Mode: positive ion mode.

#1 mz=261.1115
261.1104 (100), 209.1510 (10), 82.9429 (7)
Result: Best ion formula, uncertain: C13H18NaO4+. This ion alone may not settle the call. It comes off at 9.3 min.

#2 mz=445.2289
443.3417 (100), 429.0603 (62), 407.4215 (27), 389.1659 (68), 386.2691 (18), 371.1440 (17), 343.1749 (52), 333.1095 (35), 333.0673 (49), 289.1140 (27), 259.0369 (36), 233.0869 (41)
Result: Best ion formula, uncertain: C20H39NaO7P+. This scan alone may not settle the call. It comes off at 9.9 min.

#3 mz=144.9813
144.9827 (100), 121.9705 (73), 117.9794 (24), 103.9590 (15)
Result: Best ion formula, uncertain: C2H7ClO3P+. It comes off at 9.3 min.

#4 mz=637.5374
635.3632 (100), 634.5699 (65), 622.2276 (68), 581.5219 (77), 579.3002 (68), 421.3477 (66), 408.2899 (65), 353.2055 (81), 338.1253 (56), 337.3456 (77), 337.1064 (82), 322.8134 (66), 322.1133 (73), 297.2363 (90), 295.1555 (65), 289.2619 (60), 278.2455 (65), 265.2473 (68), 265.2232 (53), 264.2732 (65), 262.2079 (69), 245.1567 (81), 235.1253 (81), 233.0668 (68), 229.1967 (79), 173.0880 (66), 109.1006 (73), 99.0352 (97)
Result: Best ion formula, uncertain: C39H73O6+. This ion alone may not settle the call. Some main peaks are unassigned, so the spectrum may be mixed. It comes off at 9.7 min.

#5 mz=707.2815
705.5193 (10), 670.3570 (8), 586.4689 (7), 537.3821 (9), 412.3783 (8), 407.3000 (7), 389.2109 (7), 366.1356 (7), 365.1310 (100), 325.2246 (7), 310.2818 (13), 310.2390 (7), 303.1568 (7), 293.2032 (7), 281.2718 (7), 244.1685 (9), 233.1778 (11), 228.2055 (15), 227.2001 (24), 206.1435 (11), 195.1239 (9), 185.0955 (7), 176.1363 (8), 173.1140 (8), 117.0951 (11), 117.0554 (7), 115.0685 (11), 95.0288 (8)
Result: [2M+Na]+ of C20H22O5; best candidate, uncertain: Di(propylene glycol) dibenzoate, CC(COCC(C)OC(=O)c1ccccc1)OC(=O)c1ccccc1. Likely class: Benzene and substituted derivatives. This ion alone may not settle the call. (p = 0.57). It comes off at 9.5 min.
Assigned peaks: m/z 227.2001 C14H27O2+; m/z 195.1239 C8H19O5+; m/z 117.0554 C5H9O3+

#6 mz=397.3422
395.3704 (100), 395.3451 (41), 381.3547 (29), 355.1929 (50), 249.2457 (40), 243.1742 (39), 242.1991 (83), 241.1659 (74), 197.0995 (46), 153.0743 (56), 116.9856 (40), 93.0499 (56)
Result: Best ion formula, uncertain: C28H45O+. This scan alone may not settle the call. Some main peaks are unassigned, so the spectrum may be mixed. It comes off at 9.5 min.

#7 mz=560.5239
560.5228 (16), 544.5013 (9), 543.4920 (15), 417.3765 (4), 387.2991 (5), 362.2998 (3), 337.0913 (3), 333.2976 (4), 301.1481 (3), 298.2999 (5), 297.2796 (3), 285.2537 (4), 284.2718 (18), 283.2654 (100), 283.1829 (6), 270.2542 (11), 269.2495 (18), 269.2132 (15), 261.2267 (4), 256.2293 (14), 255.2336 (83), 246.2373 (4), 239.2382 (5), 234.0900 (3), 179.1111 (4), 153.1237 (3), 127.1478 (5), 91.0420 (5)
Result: Candidate ion formulas, none certain: C33H70NO5+ (score 0.34, explains 78%). It comes off at 9.3 min.

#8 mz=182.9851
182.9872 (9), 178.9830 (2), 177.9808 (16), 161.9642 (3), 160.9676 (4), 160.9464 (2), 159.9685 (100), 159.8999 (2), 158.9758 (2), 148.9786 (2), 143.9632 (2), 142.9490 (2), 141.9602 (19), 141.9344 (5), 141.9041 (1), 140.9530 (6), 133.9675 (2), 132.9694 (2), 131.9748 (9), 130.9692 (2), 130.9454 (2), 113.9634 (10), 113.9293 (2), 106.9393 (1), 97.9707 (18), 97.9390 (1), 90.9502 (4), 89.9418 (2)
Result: Likely inorganic or metal-containing ion. (p = 0.80). It comes off at 10.0 min.

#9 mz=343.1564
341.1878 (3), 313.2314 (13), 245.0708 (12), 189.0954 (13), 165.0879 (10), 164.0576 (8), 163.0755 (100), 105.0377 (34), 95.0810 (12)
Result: [M+H]+ of C20H22O5; best candidate, uncertain: Di(propylene glycol) dibenzoate, CC(COCC(C)OC(=O)c1ccccc1)OC(=O)c1ccccc1. This scan alone may not settle the call. (p = 0.52). It comes off at 9.2 min.
Assigned peaks: m/z 163.0755 C10H11O2+ (C10H12O3 lost)
Ranked candidates for C20H22O5 [M+H]+: Di(propylene glycol) dibenzoate, CC(COCC(C)OC(=O)c1ccccc1)OC(=O)c1ccccc1 52%; 2-(2-benzoyloxypropoxy)propyl benzoate, CC(COC(=O)c1ccccc1)OCC(C)OC(=O)c1ccccc1 9%; 3-(3-benzoyloxypropoxy)propyl benzoate, O=C(OCCCOCCCOC(=O)c1ccccc1)c1ccccc1 8%; 2-(1-benzoyloxypropan-2-yloxy)propyl benzoate, CC(COC(=O)c1ccccc1)OC(C)COC(=O)c1ccccc1 7%; none of these 24%

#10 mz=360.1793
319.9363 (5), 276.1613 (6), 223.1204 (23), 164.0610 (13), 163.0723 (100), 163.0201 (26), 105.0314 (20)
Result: Composition C20H26NO5+; not identified further. This scan alone may not settle the call. Some main peaks are unassigned, so the spectrum may be mixed. It comes off at 9.7 min.

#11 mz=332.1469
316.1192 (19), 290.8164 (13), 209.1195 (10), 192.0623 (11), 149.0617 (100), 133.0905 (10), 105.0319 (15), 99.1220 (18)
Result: Composition C18H22NO5+; not identified further. This scan alone may not settle the call. Some main peaks are unassigned, so the spectrum may be mixed. It comes off at 9.1 min.

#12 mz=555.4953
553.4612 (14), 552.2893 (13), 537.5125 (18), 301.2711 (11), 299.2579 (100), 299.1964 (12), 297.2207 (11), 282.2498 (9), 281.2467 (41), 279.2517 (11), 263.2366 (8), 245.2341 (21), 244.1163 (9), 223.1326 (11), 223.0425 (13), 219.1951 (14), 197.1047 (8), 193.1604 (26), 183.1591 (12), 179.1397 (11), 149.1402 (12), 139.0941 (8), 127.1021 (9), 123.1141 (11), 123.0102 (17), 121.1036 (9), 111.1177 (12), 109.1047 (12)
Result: Best ion formula, uncertain: C34H67O5+. (p = 0.83). It comes off at 9.6 min.
Assigned peaks: m/z 301.2711 C18H37O3+; m/z 299.2579 C18H35O3+; m/z 281.2467 C18H33O2+; m/z 263.2366 C18H31O+; m/z 223.1326 C13H19O3+; m/z 219.1951 C12H27O3+; m/z 193.1604 C13H21O+; m/z 111.1177 C8H15+

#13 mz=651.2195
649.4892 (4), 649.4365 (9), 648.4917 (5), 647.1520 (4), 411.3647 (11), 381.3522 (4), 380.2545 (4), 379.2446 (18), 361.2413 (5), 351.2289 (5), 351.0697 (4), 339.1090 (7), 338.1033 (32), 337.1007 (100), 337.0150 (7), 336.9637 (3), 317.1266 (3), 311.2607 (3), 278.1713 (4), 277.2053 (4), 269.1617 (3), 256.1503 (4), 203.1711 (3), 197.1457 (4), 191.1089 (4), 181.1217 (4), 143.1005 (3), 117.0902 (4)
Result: Composition C36H36NaO10+; not identified further. This scan alone may not settle the call. (p = 0.95). It comes off at 9.1 min.
Assigned peaks: m/z 379.2446 C29H31+; m/z 117.0902 C6H13O2+

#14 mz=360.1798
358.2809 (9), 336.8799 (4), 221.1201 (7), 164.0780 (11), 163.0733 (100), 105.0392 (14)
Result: Composition C20H26NO5+; not identified further. This scan alone may not settle the call. Some main peaks are unassigned, so the spectrum may be mixed. It comes off at 9.1 min.

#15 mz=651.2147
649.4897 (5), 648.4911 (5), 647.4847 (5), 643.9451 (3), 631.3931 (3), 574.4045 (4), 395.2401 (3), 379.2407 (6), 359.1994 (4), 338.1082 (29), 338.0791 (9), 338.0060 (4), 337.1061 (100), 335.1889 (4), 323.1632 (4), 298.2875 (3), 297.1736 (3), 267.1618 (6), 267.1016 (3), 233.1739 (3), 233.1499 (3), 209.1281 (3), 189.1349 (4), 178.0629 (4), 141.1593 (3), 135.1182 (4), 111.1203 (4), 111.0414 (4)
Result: Composition C36H36NaO10+; not identified further. This scan alone may not settle the call. (p = 0.91). It comes off at 9.0 min.
Assigned peaks: m/z 267.1618 C15H23O4+; m/z 111.0414 C4H8NaO2+

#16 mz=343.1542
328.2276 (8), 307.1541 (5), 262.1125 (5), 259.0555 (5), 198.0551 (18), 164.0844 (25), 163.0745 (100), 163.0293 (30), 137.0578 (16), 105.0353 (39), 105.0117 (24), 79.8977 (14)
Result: [M+H]+ of C20H22O5, probably Di(propylene glycol) dibenzoate, CC(COCC(C)OC(=O)c1ccccc1)OC(=O)c1ccccc1. (p = 0.72). It comes off at 9.2 min.
Assigned peaks: m/z 163.0745 C10H11O2+ from *CC(C)OC(=O)c1ccccc1; m/z 105.0353 C7H5O+ benzoyl
Ranked candidates for C20H22O5 [M+H]+: Di(propylene glycol) dibenzoate, CC(COCC(C)OC(=O)c1ccccc1)OC(=O)c1ccccc1 72%; 2-(2-benzoyloxypropoxy)propyl benzoate, CC(COC(=O)c1ccccc1)OCC(C)OC(=O)c1ccccc1 8%; 3-(3-benzoyloxypropoxy)propyl benzoate, O=C(OCCCOCCCOC(=O)c1ccccc1)c1ccccc1 8%; none of these 12%

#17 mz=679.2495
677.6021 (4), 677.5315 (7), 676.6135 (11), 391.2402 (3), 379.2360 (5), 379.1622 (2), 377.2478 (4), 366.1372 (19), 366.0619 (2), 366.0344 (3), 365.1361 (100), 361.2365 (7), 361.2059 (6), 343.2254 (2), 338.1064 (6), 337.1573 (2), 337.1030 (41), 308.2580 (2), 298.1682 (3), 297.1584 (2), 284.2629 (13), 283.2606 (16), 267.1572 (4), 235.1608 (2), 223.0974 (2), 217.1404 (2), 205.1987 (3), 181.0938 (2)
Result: Candidate ion formulas, none certain: C33H44O13P+ (score 0.08, explains 83%). It comes off at 9.5 min.

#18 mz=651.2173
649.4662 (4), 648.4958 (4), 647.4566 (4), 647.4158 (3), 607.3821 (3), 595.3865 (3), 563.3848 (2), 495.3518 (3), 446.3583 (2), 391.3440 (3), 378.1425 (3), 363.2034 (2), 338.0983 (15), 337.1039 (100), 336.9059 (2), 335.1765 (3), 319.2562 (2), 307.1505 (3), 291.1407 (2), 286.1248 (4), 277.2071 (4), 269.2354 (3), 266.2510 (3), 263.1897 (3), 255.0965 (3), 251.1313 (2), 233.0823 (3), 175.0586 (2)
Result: Composition C36H36NaO10+; not identified further. This scan alone may not settle the call. (p = 0.95). It comes off at 8.9 min.

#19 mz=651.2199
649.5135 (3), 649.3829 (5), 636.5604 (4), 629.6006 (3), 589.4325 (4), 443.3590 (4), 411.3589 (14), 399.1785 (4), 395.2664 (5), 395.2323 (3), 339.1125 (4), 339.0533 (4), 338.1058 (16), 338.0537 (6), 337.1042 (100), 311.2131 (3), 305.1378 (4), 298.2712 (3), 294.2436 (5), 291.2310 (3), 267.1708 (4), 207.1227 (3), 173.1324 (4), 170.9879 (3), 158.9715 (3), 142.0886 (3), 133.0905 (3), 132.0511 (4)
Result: Composition C36H36NaO10+; not identified further. This scan alone may not settle the call. (p = 0.95). It comes off at 9.1 min.
Assigned peaks: m/z 339.0533 C18H11O7+; m/z 173.1324 C13H17+

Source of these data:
Organism: Homo sapiens
Mass spectrometer: maXis
Study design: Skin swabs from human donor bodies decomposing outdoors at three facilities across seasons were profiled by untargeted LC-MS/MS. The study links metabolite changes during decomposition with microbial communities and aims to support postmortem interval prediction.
Sample: material: skin swab; treatment: decomposition of donor body outdoors; method: reverse phase C18, positive ESI, maXis II; extract: 80% methanol; clinical group: deceased
Study: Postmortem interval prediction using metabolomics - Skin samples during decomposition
